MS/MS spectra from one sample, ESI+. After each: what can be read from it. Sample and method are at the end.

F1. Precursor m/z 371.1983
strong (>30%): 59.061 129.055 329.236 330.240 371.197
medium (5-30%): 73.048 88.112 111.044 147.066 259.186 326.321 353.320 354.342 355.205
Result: Small ions: 129.055 C6H9O3+, 88.112 C5H14N+, 59.061 C2H7N2+. It comes off at 3.2 min.

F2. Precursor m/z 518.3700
strong (>30%): 381.303 [C26H39NO+•] 399.271 518.368 [C27H52NO8+ precursor]
medium (5-30%): 159.065 [C7H11O4+] 371.241 [C20H35O6+] 388.298 [C25H40O3+•] 388.319 441.319 [C25H45O6+ (loss of C2H7NO2)] 458.245 500.350 501.351 501.371
weak (<5%): 441.333 483.381
Result: The ion is C27H52NO8+. A better scan would help confirm this. It comes off at 3.2 min.

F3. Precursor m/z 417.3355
strong (>30%): 399.324 [C27H43O2+ (loss of H2O)] 417.331 [C27H45O3+ precursor]
medium (5-30%): 59.064 147.118 159.112 173.130 353.318 [C26H41+ (loss of CH2O2 + H2O)] 353.334 371.338 381.315 [C27H41O+ (loss of 2 H2O)] 382.300 400.316 400.340 400.361
Result: Likely formula C27H44O3 ([M+H]+, ion C27H45O3+). It comes off at 3.2 min.

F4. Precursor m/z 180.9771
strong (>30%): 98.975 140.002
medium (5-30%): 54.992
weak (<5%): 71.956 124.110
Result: Reads as inorganic or metal-containing ion. It comes off at 3.5 min.

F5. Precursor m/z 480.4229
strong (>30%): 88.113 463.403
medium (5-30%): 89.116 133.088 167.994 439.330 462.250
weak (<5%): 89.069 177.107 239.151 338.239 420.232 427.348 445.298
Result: Ion formula probably C26H58NO6+. It comes off at 3.6 min.

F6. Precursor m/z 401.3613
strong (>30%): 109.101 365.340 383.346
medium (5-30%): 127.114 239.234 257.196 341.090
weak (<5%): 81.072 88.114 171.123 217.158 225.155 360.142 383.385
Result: Mass differences fit 2 H2O to 365.340. Small ions: 109.101 C8H13+. It comes off at 3.6 min.

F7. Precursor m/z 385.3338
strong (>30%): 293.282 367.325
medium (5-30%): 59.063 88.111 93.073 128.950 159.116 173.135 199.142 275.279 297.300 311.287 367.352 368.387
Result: Small ions: 159.116 C12H15+, 88.111 C5H14N+. It comes off at 3.7 min.

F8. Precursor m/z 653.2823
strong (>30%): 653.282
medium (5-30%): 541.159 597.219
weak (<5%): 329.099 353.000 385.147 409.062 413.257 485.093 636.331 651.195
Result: Mass differences fit C4H8 to 597.219. Ranked ion formulas (unconfirmed): C29H49O14S+ 0.28. It comes off at 3.7 min.

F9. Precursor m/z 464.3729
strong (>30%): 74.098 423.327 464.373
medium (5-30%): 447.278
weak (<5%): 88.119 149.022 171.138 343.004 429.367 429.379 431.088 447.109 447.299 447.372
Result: Ion formula probably C28H50NO4+. A better scan would help confirm this. It comes off at 3.8 min.

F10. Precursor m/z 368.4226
strong (>30%): 368.425 [C25H54N+ precursor]
medium (5-30%): 88.112 [C5H14N+] 89.116
weak (<5%): 90.112 101.061 102.090 149.023 165.976 166.984 199.962 267.162 323.318 351.237 351.325
Result: Ion formula probably C25H54N+. It comes off at 4.4 min.
Possible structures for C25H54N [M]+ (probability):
icosyl-dimethyl-propylazanium, CCCCCCCCCCCCCCCCCCCC[N+](C)(C)CCC, p=0.41
something else, p=0.59

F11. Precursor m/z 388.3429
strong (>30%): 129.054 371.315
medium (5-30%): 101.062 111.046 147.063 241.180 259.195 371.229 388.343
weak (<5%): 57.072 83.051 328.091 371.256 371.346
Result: Mass differences fit NH3 to 371.315. Ranked ion formulas (unconfirmed): C22H46NO4+ 0.85. Under C22H46NO4+: main product ions: 371.315 C22H43O4+, 129.054 C6H9O3+. It comes off at 4.5 min.

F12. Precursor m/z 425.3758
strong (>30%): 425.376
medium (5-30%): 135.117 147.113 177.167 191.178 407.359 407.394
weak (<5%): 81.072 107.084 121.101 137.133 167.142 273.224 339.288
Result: Small ions: 137.133 C10H17+, 135.117 C10H15+, 121.101 C9H13+. It comes off at 4.7 min.

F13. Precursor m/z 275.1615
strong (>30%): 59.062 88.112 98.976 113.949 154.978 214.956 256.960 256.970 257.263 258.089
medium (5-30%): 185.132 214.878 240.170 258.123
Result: Small ions: 88.112 C5H14N+. It comes off at 4.8 min.

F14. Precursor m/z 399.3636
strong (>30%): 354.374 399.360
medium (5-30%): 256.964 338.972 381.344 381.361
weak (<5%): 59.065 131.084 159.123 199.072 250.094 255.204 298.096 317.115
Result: Ion formula probably C28H47O+. It comes off at 5.0 min.

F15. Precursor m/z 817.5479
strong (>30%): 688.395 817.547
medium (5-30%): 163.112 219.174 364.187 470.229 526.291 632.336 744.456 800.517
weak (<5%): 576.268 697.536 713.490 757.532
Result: Mass differences fit NH3 to 800.517. Small ions: 163.112 C11H15O+. It comes off at 5.1 min.

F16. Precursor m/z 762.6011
strong (>30%): 704.522 [C38H75NO8P+ (loss of C4H10)]
medium (5-30%): 184.073 [C5H15NO4P+]
Result: Likely formula C42H84NO8P ([M+H]+, ion C42H85NO8P+). Class: Glycerophospholipids. It comes off at 5.3 min.

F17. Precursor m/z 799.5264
strong (>30%): 339.290 [C21H39O3+] 363.290 [C23H39O3+]
medium (5-30%): 184.072 219.173 [C15H23O+] 624.502 627.529 740.489 781.535
weak (<5%): 340.287 344.200 391.275 392.287 616.502 640.497
Result: A weak lead: PA 44:9, C47H75O8P, [M+H]+. It comes off at 5.3 min.

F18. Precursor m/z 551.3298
strong (>30%): 439.205 [C26H32O4P+] 495.263 [C30H40O4P+ (loss of C4H8)] 551.329 [C34H48O4P+ precursor]
medium (5-30%): 327.079 [C18H16O4P+] 383.139 [C22H24O4P+]
Result: Tentatively bis(2,4-ditert-butylphenyl) phenyl phosphate, CC(C)(C)c1ccc(OP(=O)(Oc2ccccc2)Oc2ccc(C(C)(C)C)cc2C(C)(C)C)c(C(C)(C)C)c1 (C34H47O4P, [M+H]+). Class: Organic phosphoric acids and derivatives. It comes off at 5.7 min.
Possible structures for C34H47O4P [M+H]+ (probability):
bis(2,4-ditert-butylphenyl) phenyl phosphate, CC(C)(C)c1ccc(OP(=O)(Oc2ccccc2)Oc2ccc(C(C)(C)C)cc2C(C)(C)C)c(C(C)(C)C)c1, p=0.55
something else, p=0.45

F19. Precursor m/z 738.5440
strong (>30%): 597.488
medium (5-30%): 311.259 [C19H35O3+]
Result: A weak lead: HexCer 34:1;O3, C40H77NO9, [M+Na]+. Another ion of the same compound would help confirm this. It comes off at 5.8 min.

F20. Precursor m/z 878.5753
strong (>30%): 575.505 [C37H67O4+] 878.575 [C45H85NO13P+ precursor]
medium (5-30%): 601.520 [C39H69O4+] 794.535 [C44H77NO9P+ (loss of CH8O4)] 842.550 [C45H81NO11P+ (loss of 2 H2O)] 860.563 [C45H83NO12P+ (loss of H2O)]
weak (<5%): 220.038 304.079 861.545 [C45H82O13P+ (loss of NH3)]
Result: [M+H]+ of C45H84NO13P; a weak lead is CCCCCC=CCC=CCCCCCCCC(=O)OC(COC(=O)CCCCCCCCCCCCCCC)COP(=O)(O)OCCNCC1(O)OCC(O)C(O)C1O or something close to it. Class: Glycerophospholipids. It comes off at 5.9 min.
Possible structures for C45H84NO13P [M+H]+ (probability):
CCCCCC=CCC=CCCCCCCCC(=O)OC(COC(=O)CCCCCCCCCCCCCCC)COP(=O)(O)OCCNCC1(O)OCC(O)C(O)C1O, p=0.41
CCCCCC=CCC=CCCCCCCCC(=O)OC(COC(=O)CCCCCCCCCCCCCCC)COP(=O)(O)OCCNC1OC(CO)C(O)C(O)C1O, p=0.03
something else, p=0.56

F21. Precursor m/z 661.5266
strong (>30%): 502.497 [C34H64NO+] 520.507 [C34H66NO2+] 661.527 [C36H74N2O6P+ precursor]
medium (5-30%): 264.267 [C18H34N+] 643.523
weak (<5%): 280.259 600.469
Result: Probably PE-Cer 34:1;O2, C36H73N2O6P, as [M+H]+. It comes off at 5.9 min.

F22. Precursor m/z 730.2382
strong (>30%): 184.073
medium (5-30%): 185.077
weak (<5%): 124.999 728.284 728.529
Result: Ranked ion formulas (unconfirmed): C26H45NNaO21+ 0.53. If right, neutral C26H45NO21, [M+Na]+. It comes off at 6.0 min.

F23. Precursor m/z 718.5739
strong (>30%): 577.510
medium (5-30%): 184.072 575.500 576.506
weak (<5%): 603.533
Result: Ranked ion formulas (unconfirmed): C40H81NO7P+ 0.87. If right, neutral C40H80NO7P, [M+H]+. Under C40H81NO7P+: main product ions: 575.500 C37H67O4+, 184.072 C5H15NO4P+. It comes off at 6.4 min.

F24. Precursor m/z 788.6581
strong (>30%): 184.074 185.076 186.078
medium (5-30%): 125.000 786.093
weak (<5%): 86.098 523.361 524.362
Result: Lipid PC O-37:1 (C45H90NO7P, [M+H]+); chains and positions are not fixed. It comes off at 6.8 min.

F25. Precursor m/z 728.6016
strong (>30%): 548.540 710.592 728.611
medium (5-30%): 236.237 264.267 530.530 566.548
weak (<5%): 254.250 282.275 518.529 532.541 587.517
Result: Mass differences fit H2O to 710.592, C6H12O6 to 548.540. Ranked ion formulas (unconfirmed): C40H83NNaO8+ 0.13. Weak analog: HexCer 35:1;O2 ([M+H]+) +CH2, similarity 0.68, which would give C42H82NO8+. It comes off at 6.9 min.

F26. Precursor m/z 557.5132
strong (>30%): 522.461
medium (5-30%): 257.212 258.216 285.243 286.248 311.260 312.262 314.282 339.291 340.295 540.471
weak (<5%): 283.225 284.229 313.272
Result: Ranked ion formulas (unconfirmed): C34H69O5+ 0.44. It comes off at 6.9 min.

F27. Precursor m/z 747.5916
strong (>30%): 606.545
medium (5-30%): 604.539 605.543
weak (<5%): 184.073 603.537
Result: Ranked ion formulas (unconfirmed): C41H83N2O7S+ 0.12. It comes off at 6.9 min.

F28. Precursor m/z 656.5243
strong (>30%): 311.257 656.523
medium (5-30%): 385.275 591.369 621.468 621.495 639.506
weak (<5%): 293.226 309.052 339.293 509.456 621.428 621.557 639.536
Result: Not annotated. It comes off at 7.0 min.

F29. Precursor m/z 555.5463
strong (>30%): 537.532 [C34H69N2O2+ (loss of H2O)]
medium (5-30%): 264.269 [C18H34N+] 265.272 266.276 267.279 284.287 519.522 [C34H67N2O+ (loss of 2 H2O)] 535.528 555.542 [C34H71N2O3+ precursor]
weak (<5%): 253.277 254.276 283.283 507.512 517.535
Result: Ion formula probably C34H71N2O3+. Another ion of the same compound would help confirm this. It comes off at 7.2 min.

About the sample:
Organism: Homo sapiens
Treatment: BSA-oleate
Strain: HuH-7_Lok
Material: HuH-7_Lok liver cell line cells
Dose: 200 µM oleate for 24 h
Medium: delipidated serum DMEM
Genotype: PNPLA3 I148M variant overexpression
Title: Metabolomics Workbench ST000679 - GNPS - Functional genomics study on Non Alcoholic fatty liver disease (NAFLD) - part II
